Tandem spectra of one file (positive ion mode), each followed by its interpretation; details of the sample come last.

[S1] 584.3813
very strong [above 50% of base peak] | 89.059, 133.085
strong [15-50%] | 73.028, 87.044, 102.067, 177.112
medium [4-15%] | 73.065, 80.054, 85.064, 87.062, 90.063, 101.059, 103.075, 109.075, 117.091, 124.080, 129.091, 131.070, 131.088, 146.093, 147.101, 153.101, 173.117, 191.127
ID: Small ions: 147.101 C7H15O3+, 133.085 C6H13O3+, 129.091 C7H13O2+, 103.075 C5H11O2+, 101.059 C5H9O2+, 89.059 C4H9O2+, 87.044 C4H7O2+, 85.064 C5H9O+, 73.065 C4H9O+, 73.028 C3H5O2+. Possible markers: 133.085 (polyethylene glycol unit), 89.059 (polyethylene glycol unit). Retention 31.4 min.

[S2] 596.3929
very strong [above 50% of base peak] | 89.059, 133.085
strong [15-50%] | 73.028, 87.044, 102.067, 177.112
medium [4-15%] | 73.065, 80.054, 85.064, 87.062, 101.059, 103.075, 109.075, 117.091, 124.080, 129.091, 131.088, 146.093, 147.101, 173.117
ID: Small ions: 147.101 C7H15O3+, 133.085 C6H13O3+, 129.091 C7H13O2+, 117.091 C6H13O2+, 103.075 C5H11O2+, 101.059 C5H9O2+, 89.059 C4H9O2+, 87.044 C4H7O2+, 85.064 C5H9O+, 73.065 C4H9O+, 73.028 C3H5O2+. Possible markers: 133.085 (polyethylene glycol unit), 89.059 (polyethylene glycol unit). Retention 31.4 min.

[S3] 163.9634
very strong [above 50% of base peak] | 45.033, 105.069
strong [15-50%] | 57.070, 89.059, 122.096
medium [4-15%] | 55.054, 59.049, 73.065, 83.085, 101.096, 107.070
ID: Unassigned. Retention 31.4 min.

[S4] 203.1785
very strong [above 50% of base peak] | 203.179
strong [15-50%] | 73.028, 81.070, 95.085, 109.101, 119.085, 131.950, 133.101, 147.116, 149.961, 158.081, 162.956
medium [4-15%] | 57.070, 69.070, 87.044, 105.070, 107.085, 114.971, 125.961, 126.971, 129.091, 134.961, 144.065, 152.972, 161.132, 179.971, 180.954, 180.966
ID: Composition C15H23+; not identified further. Retention 31.4 min.

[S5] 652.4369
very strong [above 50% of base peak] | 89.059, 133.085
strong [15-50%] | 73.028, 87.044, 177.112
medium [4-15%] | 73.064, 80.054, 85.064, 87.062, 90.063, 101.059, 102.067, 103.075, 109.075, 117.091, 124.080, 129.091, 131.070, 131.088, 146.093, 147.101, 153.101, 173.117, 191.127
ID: Ranked ion formulas (unconfirmed): C34H63NNaO9+ (score 0.13, explains 74%). Small ions: 147.101 C7H15O3+, 133.085 C6H13O3+, 129.091 C7H13O2+, 103.075 C5H11O2+, 101.059 C5H9O2+, 89.059 C4H9O2+, 87.044 C4H7O2+, 85.064 C5H9O+, 73.064 C4H9O+, 73.028 C3H5O2+. Possible markers: 133.085 (polyethylene glycol unit), 89.059 (polyethylene glycol unit). Retention 31.5 min.

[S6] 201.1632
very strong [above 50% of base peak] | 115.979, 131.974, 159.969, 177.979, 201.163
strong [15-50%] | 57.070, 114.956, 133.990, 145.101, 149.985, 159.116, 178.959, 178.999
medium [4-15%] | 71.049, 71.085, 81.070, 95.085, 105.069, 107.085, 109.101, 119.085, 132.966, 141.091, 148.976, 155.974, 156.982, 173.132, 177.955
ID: Best ion formula, uncertain: C15H21+. Some main peaks are unassigned, so the spectrum may be mixed. Retention 31.5 min.

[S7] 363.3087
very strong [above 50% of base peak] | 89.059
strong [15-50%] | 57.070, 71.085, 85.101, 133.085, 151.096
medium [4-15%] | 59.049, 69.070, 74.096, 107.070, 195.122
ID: Tentatively 2-[2-[2-[2-(5-methylundecoxy)ethoxy]ethoxy]ethoxy]ethanol, CCCCCCC(C)CCCCOCCOCCOCCOCCO or a related isomer (C20H42O5, [M+H]+). Class: Organooxygen compounds. Confidence 0.52. Retention 31.5 min.
Peak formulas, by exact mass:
  57.070 C4H9+
  59.049 C3H7O+
  69.070 C5H9+
  71.085 C5H11+
  85.101 C6H13+
  107.070 C4H11O3+
  151.096 C6H15O4+
  195.122 C8H19O5+
Candidates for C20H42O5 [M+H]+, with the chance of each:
  3,6,9,12-Tetraoxatetracosan-1-ol, CCCCCCCCCCCCOCCOCCOCCOCCO, p=30%
  2-[2-[2-[2-(3-methylundecoxy)ethoxy]ethoxy]ethoxy]ethanol, CCCCCCCCC(C)CCOCCOCCOCCOCCO, p=7%
  2-[2-[2-[2-(5-methylundecoxy)ethoxy]ethoxy]ethoxy]ethanol, CCCCCCC(C)CCCCOCCOCCOCCOCCO, p=6%
  2-[2-[2-[2-(4-methylundecoxy)ethoxy]ethoxy]ethoxy]ethanol, CCCCCCCC(C)CCCOCCOCCOCCOCCO, p=3%
  other, p=54%

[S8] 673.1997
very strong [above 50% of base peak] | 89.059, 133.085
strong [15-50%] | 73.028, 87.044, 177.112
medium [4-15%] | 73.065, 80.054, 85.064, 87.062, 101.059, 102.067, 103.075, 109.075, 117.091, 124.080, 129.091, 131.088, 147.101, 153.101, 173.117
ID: Ranked ion formulas (unconfirmed): C22H41O23+ (score 0.21, explains 78%). Small ions: 147.101 C7H15O3+, 133.085 C6H13O3+, 129.091 C7H13O2+, 117.091 C6H13O2+, 103.075 C5H11O2+, 101.059 C5H9O2+, 89.059 C4H9O2+, 87.044 C4H7O2+, 85.064 C5H9O+, 73.065 C4H9O+, 73.028 C3H5O2+. Possible markers: 133.085 (polyethylene glycol unit), 89.059 (polyethylene glycol unit). Retention 31.5 min.

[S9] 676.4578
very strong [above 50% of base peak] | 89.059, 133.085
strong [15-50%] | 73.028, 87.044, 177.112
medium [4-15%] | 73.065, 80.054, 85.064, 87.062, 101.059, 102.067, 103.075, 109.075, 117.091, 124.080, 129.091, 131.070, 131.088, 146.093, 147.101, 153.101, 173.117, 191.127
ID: Best ion formula, uncertain: C35H66NO11+. The call may need more than this one scan. Confidence 0.53. Retention 31.5 min.
Peak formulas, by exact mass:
  73.028 C3H5O2+
  73.065 C4H9O+
  85.064 C5H9O+
  87.044 C4H7O2+
  89.059 C4H9O2+
  101.059 C5H9O2+
  103.075 C5H11O2+
  117.091 C6H13O2+
  129.091 C7H13O2+
  131.070 C6H11O3+
  133.085 C6H13O3+
  147.101 C7H15O3+
  173.117 C9H17O3+
  177.112 C8H17O4+
  191.127 C9H19O4+

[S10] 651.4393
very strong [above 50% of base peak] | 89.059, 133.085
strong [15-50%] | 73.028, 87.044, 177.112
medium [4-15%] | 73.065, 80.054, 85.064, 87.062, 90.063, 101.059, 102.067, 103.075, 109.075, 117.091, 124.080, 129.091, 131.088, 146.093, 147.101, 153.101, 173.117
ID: Small ions: 147.101 C7H15O3+, 133.085 C6H13O3+, 129.091 C7H13O2+, 103.075 C5H11O2+, 101.059 C5H9O2+, 89.059 C4H9O2+, 87.044 C4H7O2+, 85.064 C5H9O+, 73.065 C4H9O+, 73.028 C3H5O2+. Possible markers: 133.085 (polyethylene glycol unit), 89.059 (polyethylene glycol unit). Retention 31.5 min.

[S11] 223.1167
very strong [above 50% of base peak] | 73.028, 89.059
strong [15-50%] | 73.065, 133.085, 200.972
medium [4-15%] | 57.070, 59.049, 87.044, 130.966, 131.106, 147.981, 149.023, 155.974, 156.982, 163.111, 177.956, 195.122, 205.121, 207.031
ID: [M+H]+ of C9H18O6; best candidate, uncertain: 2-[2-[2-(2-hydroxyethoxy)ethoxy]ethoxy]ethyl formate, O=COCCOCCOCCOCCO. Confidence 0.50. Retention 31.6 min.
Peak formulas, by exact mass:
  57.070 C4H9+
  59.049 C3H7O+
  73.028 C3H5O2+
  73.065 C4H9O+
  87.044 C4H7O2+
  89.059 C4H9O2+
  131.106 C7H15O2+ (C2H4O4 lost)
  133.085 C6H13O3+ (C3H6O3 lost)
  195.122 C8H19O5+ (CO lost)
Candidates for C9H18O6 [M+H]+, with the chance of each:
  2-[2-[2-(2-hydroxyethoxy)ethoxy]ethoxy]ethyl formate, O=COCCOCCOCCOCCO, p=50%
  other, p=50%

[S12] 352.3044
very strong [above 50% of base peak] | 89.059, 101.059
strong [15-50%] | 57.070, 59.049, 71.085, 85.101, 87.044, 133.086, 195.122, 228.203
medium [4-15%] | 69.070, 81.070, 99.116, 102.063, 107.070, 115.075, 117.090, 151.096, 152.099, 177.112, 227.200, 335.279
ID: Tentatively 2-[2-[2-(2-decoxyethoxy)ethoxy]ethoxy]ethanol, CCCCCCCCCCOCCOCCOCCOCCO or a related isomer (C18H38O5, [M+NH4]+). Class: Organooxygen compounds. Confidence 0.51. Retention 31.6 min.
Peak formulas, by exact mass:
  57.070 C4H9+
  59.049 C3H7O+
  69.070 C5H9+
  71.085 C5H11+
  81.070 C6H9+
  85.101 C6H13+
  87.044 C4H7O2+
  99.116 C7H15+
  101.059 C5H9O2+
  107.070 C4H11O3+
  115.075 C6H11O2+
  117.090 C6H13O2+
  151.096 C6H15O4+
  195.122 C8H19O5+
  335.279 C18H39O5+ (NH3 lost)

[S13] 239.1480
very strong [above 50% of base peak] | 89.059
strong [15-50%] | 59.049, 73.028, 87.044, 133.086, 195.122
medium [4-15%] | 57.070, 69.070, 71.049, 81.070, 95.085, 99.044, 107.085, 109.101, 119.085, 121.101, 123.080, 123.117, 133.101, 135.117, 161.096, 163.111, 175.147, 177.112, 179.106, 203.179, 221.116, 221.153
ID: Tentatively pentaethylene glycol, OCCOCCOCCOCCOCCO or a related isomer (C10H22O6, [M+H]+). Class: Organooxygen compounds. Confidence 0.56. Retention 31.6 min.
Peak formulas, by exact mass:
  57.070 C4H9+
  59.049 C3H7O+
  69.070 C5H9+
  71.049 C4H7O+
  73.028 C3H5O2+
  81.070 C6H9+
  87.044 C4H7O2+
  89.059 C4H9O2+
  95.085 C7H11+
  99.044 C5H7O2+
  107.085 C8H11+
  109.101 C8H13+
  119.085 C9H11+
  121.101 C9H13+
  123.080 C8H11O+
  123.117 C9H15+
  133.086 C6H13O3+
  177.112 C8H17O4+ (C2H6O2 lost)
  195.122 C8H19O5+ (C2H4O lost)
Candidates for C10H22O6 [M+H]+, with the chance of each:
  pentaethylene glycol, OCCOCCOCCOCCOCCO, p=42%
  other, p=58%

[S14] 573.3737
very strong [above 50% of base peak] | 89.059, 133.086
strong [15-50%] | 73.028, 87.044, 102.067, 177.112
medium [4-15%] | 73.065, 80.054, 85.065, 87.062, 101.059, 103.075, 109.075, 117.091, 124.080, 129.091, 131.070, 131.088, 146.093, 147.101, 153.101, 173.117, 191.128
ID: Ranked ion formulas (unconfirmed): C32H54NaO7+ (score 0.19, explains 76%). Small ions: 147.101 C7H15O3+, 133.086 C6H13O3+, 129.091 C7H13O2+, 103.075 C5H11O2+, 101.059 C5H9O2+, 89.059 C4H9O2+, 87.044 C4H7O2+, 85.065 C5H9O+, 73.065 C4H9O+, 73.028 C3H5O2+. Possible markers: 133.086 (polyethylene glycol unit), 89.059 (polyethylene glycol unit). Retention 31.6 min.

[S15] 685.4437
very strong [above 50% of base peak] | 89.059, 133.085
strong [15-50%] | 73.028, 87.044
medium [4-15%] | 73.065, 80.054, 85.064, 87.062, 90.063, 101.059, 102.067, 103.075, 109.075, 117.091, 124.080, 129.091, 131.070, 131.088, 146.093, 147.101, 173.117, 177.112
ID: Small ions: 147.101 C7H15O3+, 133.085 C6H13O3+, 129.091 C7H13O2+, 103.075 C5H11O2+, 101.059 C5H9O2+, 89.059 C4H9O2+, 87.044 C4H7O2+, 85.064 C5H9O+, 73.028 C3H5O2+. Possible markers: 133.085 (polyethylene glycol unit), 89.059 (polyethylene glycol unit). Retention 31.6 min.

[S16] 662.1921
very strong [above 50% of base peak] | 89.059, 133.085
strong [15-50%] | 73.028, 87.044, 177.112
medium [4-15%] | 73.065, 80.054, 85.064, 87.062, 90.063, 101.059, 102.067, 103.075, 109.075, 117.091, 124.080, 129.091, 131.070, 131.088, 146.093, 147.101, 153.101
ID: Ranked ion formulas (unconfirmed): C27H36NO18+ (score 0.15, explains 81%). Small ions: 147.101 C7H15O3+, 133.085 C6H13O3+, 129.091 C7H13O2+, 103.075 C5H11O2+, 101.059 C5H9O2+, 89.059 C4H9O2+, 87.044 C4H7O2+, 85.064 C5H9O+, 73.065 C4H9O+, 73.028 C3H5O2+. Possible markers: 133.085 (polyethylene glycol unit), 89.059 (polyethylene glycol unit). Retention 31.6 min.

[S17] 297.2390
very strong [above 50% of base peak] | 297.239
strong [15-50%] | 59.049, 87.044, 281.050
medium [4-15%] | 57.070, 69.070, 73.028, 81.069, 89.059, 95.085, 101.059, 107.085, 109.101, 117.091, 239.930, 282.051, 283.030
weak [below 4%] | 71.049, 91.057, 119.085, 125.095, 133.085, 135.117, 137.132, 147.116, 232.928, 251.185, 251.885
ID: Likely 2-(2-dodecoxyethoxy)ethanol, CCCCCCCCCCCCOCCOCCO or a close isomer (C16H34O3, [M+Na]+). Class: Organooxygen compounds. This ion alone may not settle the call. Confidence 0.73. Retention 31.6 min.
Peak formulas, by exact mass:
  57.070 C4H9+
  59.049 C3H7O+
  69.070 C5H9+
  71.049 C4H7O+
  73.028 C3H5O2+
  81.069 C6H9+
  87.044 C4H7O2+
  95.085 C7H11+
  101.059 C5H9O2+
  107.085 C8H11+
  109.101 C8H13+
  117.091 C6H13O2+
  125.095 C8H13O+
  135.117 C10H15+
  137.132 C10H17+
  297.239 C16H34NaO3+ (precursor)

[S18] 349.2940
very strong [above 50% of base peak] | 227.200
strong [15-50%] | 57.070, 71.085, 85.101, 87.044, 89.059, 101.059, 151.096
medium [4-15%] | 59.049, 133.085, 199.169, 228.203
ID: Best ion formula, uncertain: C19H41O5+. Class: Organooxygen compounds. Confidence 0.84. Retention 31.7 min.
Peak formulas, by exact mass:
  57.070 C4H9+
  59.049 C3H7O+
  71.085 C5H11+
  85.101 C6H13+
  87.044 C4H7O2+
  101.059 C5H9O2+
  151.096 C6H15O4+

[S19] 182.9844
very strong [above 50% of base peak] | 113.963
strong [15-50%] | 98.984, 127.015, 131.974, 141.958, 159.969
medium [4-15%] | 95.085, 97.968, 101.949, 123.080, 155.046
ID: Likely iron adduct ion: FeC5H7N2O2+. Confidence 0.93. Retention 31.7 min.

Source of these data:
Source: Archangium primigenium
Instrument: Orbitrap Fusion
This injection: method: Orbitrap Fusion
Dataset: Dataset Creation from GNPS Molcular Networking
Tags: Archangium
Repository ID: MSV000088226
